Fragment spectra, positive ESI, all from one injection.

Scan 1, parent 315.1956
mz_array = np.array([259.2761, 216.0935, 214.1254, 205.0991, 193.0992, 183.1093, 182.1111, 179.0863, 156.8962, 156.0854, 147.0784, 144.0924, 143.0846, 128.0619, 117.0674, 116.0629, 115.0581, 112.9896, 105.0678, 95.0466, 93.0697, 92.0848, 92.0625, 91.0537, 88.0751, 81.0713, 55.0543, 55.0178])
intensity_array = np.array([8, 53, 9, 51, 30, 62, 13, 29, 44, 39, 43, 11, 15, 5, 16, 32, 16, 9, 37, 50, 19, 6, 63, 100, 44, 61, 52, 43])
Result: The ion is C20H27O3+. Much of the strong signal is not assigned to this ion. RT = 168 s

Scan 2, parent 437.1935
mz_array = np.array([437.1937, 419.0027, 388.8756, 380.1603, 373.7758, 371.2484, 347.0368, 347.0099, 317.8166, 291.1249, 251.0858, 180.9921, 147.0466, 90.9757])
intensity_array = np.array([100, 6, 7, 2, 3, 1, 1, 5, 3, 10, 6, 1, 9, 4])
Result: Tentative composition C24H30NaO6+. This scan alone may not settle the call. RT = 169 s

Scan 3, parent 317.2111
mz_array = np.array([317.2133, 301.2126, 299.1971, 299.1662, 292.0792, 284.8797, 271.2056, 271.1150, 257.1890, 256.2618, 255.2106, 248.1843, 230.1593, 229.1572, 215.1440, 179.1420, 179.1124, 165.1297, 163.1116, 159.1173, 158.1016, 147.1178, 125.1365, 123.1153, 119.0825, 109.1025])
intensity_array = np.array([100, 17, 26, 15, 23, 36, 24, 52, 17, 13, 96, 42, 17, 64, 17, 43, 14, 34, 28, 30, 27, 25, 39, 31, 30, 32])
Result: The ion is C20H29O3+. RT = 169 s

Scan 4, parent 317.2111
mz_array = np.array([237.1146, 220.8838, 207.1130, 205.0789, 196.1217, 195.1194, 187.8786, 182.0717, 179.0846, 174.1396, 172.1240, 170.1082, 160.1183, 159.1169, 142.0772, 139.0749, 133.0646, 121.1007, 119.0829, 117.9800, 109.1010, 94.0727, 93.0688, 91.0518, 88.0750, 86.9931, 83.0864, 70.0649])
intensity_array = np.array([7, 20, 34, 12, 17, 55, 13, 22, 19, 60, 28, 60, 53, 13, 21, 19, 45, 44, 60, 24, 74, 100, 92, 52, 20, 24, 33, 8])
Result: Tentative composition C20H29O3+. Much of the strong signal is not assigned to this ion. RT = 169 s

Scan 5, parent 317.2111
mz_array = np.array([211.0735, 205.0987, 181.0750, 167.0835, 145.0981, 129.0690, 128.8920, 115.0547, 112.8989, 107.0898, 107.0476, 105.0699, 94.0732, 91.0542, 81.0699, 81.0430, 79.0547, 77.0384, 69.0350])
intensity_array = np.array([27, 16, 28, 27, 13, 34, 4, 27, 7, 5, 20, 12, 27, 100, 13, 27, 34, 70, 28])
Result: Ion C20H29O3+, likely [M+H]+ of C20H28O3; structure open. Confidence 0.78. RT = 170 s.
Peaks:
77.0384 C6H5+
79.0547 C6H7+
81.0699 C6H9+
91.0542 C7H7+
105.0699 C8H9+
115.0547 C9H7+
Possible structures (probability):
15-deoxy-PGJ2, CCCCCC=CC=C1C(=O)C=CC1CC=CCCCC(=O)O as [M+H]+, p=11%
Prostaglandin H2, CCCCCC(O)C=CC1C2CC(OO2)C1CC=CCCCC(=O)O as [M+H-2H2O]+, p=7%
PGD2 (LMFA03010004), CCCCCC(O)C=CC1C(=O)CC(O)C1CC=CCCCC(=O)O as [M+H-2H2O]+, p=4%
other, p=78%

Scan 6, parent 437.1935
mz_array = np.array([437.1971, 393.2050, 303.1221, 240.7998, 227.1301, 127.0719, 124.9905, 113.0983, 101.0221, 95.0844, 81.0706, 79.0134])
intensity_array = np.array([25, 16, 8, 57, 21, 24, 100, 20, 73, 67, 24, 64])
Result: Tentative composition C24H30NaO6+. This scan alone may not settle the call. RT = 170 s

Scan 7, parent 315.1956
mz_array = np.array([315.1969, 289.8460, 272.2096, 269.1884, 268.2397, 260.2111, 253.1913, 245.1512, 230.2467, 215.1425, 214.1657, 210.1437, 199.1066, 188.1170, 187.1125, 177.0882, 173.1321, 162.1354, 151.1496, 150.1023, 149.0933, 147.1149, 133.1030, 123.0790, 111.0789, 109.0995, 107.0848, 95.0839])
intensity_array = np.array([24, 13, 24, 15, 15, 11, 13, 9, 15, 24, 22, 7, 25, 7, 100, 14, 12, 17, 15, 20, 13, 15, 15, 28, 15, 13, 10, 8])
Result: Ion C20H27O3+, likely [M+H]+ of C20H26O3; structure open. Much of the strong signal is not assigned to this ion. RT = 171 s

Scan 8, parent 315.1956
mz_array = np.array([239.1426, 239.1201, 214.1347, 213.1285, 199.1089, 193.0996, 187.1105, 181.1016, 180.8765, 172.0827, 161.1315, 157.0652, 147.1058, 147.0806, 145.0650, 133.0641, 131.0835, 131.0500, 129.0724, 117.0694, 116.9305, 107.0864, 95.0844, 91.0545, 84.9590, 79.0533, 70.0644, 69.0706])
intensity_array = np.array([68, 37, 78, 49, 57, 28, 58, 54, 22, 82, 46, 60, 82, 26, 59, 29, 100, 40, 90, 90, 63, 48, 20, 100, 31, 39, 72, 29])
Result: Low-mass fragments fit 117.0694 C9H9+, 107.0864 C8H11+, 91.0545 C7H7+, 70.0644 C4H8N+, 69.0706 C5H9+. Often a marker: 91.0545 (benzyl or tropylium), 70.0644 (proline immonium); isomers are possible. Formula: undetermined. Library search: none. RT = 171 s

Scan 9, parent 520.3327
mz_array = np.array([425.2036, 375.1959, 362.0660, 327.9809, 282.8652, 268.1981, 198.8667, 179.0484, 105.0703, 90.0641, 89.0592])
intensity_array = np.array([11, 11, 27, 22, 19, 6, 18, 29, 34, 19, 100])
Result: Likely undecaethylene glycol, OCCOCCOCCOCCOCCOCCOCCOCCOCCOCCOCCO (C22H46O12, [M+NH4]+). Confidence 0.83. RT = 172 s.
Peaks:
89.0592 C4H9O2+ from *CCOCCO
105.0703 C8H9+
179.0484 C13H7O+
Possible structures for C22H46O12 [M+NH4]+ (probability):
undecaethylene glycol, OCCOCCOCCOCCOCCOCCOCCOCCOCCOCCOCCO, p=83%
other, p=17%

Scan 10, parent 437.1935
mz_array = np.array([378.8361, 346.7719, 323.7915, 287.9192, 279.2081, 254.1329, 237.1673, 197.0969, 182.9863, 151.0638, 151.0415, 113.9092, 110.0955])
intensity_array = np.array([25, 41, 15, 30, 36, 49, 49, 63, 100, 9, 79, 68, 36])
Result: Tentative composition C24H30NaO6+. This scan alone may not settle the call. Much of the strong signal is not assigned to this ion. RT = 172 s

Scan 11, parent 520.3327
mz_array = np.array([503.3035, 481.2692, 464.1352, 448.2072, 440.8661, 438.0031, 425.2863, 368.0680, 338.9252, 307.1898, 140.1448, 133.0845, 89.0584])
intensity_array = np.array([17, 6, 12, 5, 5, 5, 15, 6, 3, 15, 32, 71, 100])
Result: The ion is C22H50NO12+. RT = 173 s

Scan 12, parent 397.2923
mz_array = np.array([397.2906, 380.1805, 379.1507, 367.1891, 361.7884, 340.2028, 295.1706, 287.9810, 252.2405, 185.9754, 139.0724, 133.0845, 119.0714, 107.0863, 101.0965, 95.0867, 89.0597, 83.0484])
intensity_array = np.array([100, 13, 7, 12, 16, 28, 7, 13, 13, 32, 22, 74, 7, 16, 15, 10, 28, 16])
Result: Low-mass fragments fit 107.0863 C8H11+, 101.0965 C6H13O+, 89.0597 C4H9O2+. Often a marker: 89.0597 (polyethylene glycol unit); isomers are possible. Formula: undetermined. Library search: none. RT = 174 s

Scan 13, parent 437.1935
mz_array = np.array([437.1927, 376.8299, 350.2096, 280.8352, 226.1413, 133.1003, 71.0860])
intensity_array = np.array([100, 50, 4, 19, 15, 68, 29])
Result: Tentative composition C24H30NaO6+. This scan alone may not settle the call. Confidence 0.81. RT = 175 s.
Peaks:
71.0860 C5H11+
133.1003 C10H13+
437.1927 C24H30NaO6+ precursor
Possible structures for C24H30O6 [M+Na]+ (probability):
Eplerenone, COC(=O)C1CC2=CC(=O)CCC2(C)C23OC2CC2(C)C(CCC24CCC(=O)O4)C13, p=34%
other, p=66%

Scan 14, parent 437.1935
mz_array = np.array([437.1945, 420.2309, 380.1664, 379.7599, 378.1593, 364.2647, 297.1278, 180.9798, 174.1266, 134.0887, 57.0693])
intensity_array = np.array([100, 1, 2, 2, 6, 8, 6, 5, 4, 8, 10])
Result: Tentative composition C24H30NaO6+. This scan alone may not settle the call. RT = 177 s

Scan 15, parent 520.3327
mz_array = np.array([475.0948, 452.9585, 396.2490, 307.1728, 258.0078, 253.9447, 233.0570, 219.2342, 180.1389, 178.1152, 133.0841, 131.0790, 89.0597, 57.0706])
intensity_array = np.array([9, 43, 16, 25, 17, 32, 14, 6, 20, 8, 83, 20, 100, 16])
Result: Likely undecaethylene glycol, OCCOCCOCCOCCOCCOCCOCCOCCOCCOCCOCCO (C22H46O12, [M+NH4]+). Much of the strong signal is not assigned to this ion. RT = 178 s

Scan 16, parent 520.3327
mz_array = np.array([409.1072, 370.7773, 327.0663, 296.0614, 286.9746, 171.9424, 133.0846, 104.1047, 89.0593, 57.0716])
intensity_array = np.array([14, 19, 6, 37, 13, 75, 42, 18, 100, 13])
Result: Likely undecaethylene glycol, OCCOCCOCCOCCOCCOCCOCCOCCOCCOCCOCCO (C22H46O12, [M+NH4]+). Much of the strong signal is not assigned to this ion. RT = 178 s

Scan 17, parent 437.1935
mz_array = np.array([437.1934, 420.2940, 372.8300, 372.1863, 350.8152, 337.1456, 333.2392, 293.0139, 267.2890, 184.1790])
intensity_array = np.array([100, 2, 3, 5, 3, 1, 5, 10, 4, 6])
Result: Tentative composition C24H30NaO6+. This scan alone may not settle the call. RT = 178 s

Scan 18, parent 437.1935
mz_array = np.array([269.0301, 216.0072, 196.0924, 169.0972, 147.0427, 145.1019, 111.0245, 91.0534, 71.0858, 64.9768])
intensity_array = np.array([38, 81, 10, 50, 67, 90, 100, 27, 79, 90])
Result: Tentative composition C24H30NaO6+. This scan alone may not settle the call. RT = 179 s

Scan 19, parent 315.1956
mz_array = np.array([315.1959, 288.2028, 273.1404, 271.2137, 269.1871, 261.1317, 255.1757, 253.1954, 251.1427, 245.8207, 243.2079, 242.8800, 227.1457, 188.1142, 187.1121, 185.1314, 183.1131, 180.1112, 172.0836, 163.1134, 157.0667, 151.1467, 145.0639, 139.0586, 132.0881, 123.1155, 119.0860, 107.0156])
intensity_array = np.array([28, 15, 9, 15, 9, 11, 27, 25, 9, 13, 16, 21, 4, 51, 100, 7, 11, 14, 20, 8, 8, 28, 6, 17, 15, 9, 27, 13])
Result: Ion C20H27O3+, likely [M+H]+ of C20H26O3; structure open. RT = 179 s

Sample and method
Species: Tunicata
Acquired on: 6545 Q-TOF LC/MS
Preparation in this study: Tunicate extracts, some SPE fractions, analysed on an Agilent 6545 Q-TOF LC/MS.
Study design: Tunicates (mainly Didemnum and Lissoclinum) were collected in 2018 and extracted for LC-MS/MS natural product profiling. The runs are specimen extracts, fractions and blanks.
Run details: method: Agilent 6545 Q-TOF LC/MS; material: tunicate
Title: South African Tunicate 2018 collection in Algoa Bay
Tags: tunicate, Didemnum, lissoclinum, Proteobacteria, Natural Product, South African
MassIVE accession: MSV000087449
